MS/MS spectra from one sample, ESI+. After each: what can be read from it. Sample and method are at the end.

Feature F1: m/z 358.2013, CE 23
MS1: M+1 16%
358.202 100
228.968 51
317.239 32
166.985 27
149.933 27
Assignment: Ion formula probably C21H28NO4+. A better scan would help confirm this. Eluted at 507 s.

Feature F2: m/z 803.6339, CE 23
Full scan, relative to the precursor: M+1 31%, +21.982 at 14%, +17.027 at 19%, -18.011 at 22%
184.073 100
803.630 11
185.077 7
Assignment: Ion formula C45H89NO8P+; adduct and structure open. Class: Glycerophospholipids. What was isolated is the M+1 isotope of that ion. Eluted at 524 s.

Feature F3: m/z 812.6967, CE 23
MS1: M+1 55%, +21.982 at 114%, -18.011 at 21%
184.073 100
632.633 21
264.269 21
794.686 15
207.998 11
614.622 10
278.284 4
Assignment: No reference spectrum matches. No formula scored well. Losses from the precursor: H2O to 794.686, C6H12O6 to 632.633. Eluted at 517 s.

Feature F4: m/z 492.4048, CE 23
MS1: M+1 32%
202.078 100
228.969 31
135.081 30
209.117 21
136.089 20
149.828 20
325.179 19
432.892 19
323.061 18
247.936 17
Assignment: Ion formula probably C30H54NO4+. A better scan would help confirm this. Eluted at 525 s.

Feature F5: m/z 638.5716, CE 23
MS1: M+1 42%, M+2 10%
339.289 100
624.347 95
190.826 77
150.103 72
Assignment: Likely formula C39H72O5 ([M+NH4]+, ion C39H76NO5+). Eluted at 519 s.

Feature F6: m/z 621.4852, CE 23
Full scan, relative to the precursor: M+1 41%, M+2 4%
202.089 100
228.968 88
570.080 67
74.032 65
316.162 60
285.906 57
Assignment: Ion formula probably C36H70KO5+. Another ion of the same compound would help confirm this. Eluted at 520 s.

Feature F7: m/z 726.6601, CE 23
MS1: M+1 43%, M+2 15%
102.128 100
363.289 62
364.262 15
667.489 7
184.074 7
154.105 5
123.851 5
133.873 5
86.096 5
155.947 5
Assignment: Ion formula probably C44H88NO6+. Eluted at 502 s.

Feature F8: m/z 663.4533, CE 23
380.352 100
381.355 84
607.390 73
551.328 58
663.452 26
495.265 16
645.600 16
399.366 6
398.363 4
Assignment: Ion formula probably C42H64O4P+. This spectrum alone may not be enough to confirm it. The spectrum may be mixed. Eluted at 510 s.

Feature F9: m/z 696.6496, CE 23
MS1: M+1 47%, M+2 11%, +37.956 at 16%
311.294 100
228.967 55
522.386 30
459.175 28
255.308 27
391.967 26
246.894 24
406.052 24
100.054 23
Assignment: Ion formula probably C43H86NO5+. Eluted at 512 s.

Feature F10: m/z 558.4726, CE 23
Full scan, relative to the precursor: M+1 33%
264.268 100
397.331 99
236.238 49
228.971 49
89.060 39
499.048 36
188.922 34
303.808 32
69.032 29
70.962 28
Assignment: Fragment formulas: 397.331 C24H45O4+, 264.268 C18H34N+, 236.238 C16H30N+. Ion formula probably C32H64NO6+. Eluted at 504 s.

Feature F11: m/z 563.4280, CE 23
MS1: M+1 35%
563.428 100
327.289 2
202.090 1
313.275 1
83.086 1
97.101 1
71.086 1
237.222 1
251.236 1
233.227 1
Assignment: Ion formula probably C32H60NaO6+. Eluted at 502 s.

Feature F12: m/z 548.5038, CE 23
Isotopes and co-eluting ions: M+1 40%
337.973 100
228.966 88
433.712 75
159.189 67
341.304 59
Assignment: Likely inorganic or metal-containing ion. Eluted at 524 s.

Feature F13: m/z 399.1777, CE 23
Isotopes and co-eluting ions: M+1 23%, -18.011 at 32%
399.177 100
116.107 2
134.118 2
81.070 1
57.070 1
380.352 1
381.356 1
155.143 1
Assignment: Ion formula probably C21H28NaO6+. Another ion of the same compound would help confirm this. Eluted at 509 s.

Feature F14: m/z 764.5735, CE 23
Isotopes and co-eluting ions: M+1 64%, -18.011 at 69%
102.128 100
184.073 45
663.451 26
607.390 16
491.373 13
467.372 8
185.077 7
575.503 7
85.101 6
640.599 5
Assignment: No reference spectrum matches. No formula scored well. Eluted at 523 s.

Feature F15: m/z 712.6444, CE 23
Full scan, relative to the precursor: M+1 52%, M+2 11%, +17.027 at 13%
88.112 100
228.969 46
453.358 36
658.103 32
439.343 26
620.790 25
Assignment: Ion formula probably C43H86NO6+. Much of the strong signal is not assigned to this ion. Eluted at 505 s.

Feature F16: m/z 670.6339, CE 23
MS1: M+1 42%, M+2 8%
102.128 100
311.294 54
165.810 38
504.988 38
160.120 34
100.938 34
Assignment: Ion formula probably C41H84NO5+. Eluted at 506 s.

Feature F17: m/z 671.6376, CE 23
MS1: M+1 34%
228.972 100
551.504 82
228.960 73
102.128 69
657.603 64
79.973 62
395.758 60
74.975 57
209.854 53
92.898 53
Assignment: Ion formula probably C41H84NO5+. What was isolated is the M+1 isotope of that ion. Eluted at 506 s.

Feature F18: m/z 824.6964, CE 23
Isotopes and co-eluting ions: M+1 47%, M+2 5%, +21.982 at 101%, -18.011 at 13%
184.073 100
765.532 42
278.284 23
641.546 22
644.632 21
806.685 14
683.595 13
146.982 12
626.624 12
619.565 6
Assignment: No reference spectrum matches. No formula scored well. Losses from the precursor: H2O to 806.685, C6H12O6 to 644.632. Eluted at 508 s.

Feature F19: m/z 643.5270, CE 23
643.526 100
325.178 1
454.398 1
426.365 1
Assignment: Ion formula probably C39H72NaO5+. Another ion of the same compound would help confirm this. The spectrum may be mixed. Eluted at 520 s.

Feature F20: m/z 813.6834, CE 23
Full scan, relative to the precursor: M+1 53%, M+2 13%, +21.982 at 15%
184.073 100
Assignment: Likely the lipid SM 42:2;O2 (C47H93N2O6P, [M+H]+). Another ion of the same compound would help confirm this. Eluted at 509 s.

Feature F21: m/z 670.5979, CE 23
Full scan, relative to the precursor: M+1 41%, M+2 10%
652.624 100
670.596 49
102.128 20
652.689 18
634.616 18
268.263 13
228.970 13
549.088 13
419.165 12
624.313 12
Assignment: Likely inorganic or metal-containing ion. Eluted at 510 s.

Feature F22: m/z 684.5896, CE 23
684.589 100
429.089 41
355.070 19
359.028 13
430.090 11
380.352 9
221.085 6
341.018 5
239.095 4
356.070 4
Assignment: Ion formula C42H79NNaO4+; adduct and structure open. Another ion of the same compound would help confirm this. The spectrum may be mixed. Eluted at 510 s.

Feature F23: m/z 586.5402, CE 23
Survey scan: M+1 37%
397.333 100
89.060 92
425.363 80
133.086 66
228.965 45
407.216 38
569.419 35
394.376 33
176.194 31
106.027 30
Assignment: Ion formula C35H72NO5+; adduct and structure open. A better scan would help confirm this. Much of the strong signal is not assigned to this ion. Eluted at 505 s.

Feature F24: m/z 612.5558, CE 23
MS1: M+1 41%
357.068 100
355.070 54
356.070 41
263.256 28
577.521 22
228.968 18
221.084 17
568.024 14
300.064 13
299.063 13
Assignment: Ion formula C37H74NO5+; adduct and structure open. A better scan would help confirm this. Much of the strong signal is not assigned to this ion. Eluted at 511 s.

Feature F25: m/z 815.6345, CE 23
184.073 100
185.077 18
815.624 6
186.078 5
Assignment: Likely the lipid PC 38:2 (C46H88NO8P, [M+H]+). What was isolated is the M+1 isotope of that ion. The spectrum may be mixed. Eluted at 508 s.

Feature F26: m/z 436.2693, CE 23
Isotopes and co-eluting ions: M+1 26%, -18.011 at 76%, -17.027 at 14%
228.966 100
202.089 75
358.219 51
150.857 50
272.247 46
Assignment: Ion formula probably C24H38NO6+. A better scan would help confirm this. Much of the strong signal is not assigned to this ion. Eluted at 522 s.

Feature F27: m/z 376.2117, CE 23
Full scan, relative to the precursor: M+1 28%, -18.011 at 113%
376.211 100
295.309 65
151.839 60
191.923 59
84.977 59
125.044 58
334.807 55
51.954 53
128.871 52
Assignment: Ion formula probably C21H30NO5+. A better scan would help confirm this. Much of the strong signal is not assigned to this ion. Eluted at 503 s.

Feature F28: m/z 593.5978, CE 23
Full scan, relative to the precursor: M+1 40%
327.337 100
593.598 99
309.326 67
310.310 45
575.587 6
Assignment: Fragment formulas: 575.587 C38H75N2O+, 327.337 C20H43N2O+, 310.310 C20H40NO+, 309.326 C20H41N2+. [M+H]+ of C38H76N2O2; a weak lead is CCCCCCCCCCCCCCCCCC(=O)NCCNC(=O)CCCCCCCCCCCCCCCCC or something close to it. Class: Fatty Acyls. Eluted at 520 s.
Structure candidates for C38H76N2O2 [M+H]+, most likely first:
- CCCCCCCCCCCCCCCCCC(=O)NCCNC(=O)CCCCCCCCCCCCCCCCC, p=0.67
- other, p=0.33

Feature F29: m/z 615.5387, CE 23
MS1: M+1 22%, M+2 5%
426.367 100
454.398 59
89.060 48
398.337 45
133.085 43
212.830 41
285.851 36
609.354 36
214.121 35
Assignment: Ion formula C36H72NO6+; adduct and structure open. What was isolated is the M+1 isotope of that ion. Eluted at 512 s.

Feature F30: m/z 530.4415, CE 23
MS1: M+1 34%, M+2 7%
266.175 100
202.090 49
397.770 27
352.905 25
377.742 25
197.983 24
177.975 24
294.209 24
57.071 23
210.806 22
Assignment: Ion formula probably C30H60NO6+. A better scan would help confirm this. Much of the strong signal is not assigned to this ion. Eluted at 515 s.

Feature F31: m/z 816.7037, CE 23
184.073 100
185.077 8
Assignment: Likely the lipid SM 42:1;O2 (C47H95N2O6P, [M+H]+). What was isolated is the M+1 isotope of that ion. The spectrum may be mixed. Eluted at 514 s.

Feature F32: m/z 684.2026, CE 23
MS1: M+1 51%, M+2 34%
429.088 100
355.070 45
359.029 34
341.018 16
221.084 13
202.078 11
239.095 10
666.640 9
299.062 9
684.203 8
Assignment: Likely siloxane background ion. Eluted at 527 s.

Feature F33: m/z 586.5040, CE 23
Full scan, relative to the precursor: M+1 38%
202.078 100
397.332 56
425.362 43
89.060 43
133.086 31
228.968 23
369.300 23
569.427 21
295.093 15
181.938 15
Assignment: Fragments: 425.362 C26H49O4+, 397.332 C24H45O4+, 369.300 C22H41O4+. Ion formula C34H68NO6+; adduct and structure open. Eluted at 511 s.

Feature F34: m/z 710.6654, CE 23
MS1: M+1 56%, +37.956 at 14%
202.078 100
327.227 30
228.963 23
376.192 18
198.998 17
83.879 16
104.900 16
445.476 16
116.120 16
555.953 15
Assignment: Ion formula probably C44H88NO5+. Eluted at 526 s.

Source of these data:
Organism: Homo sapiens
Instrument: Thermo Orbitrap Exploris 240
Strain: HFF-hTERT fibroblasts
Time: 24 hours post infection
Material: cultured fibroblast cells
Treatment: mock infection
Sample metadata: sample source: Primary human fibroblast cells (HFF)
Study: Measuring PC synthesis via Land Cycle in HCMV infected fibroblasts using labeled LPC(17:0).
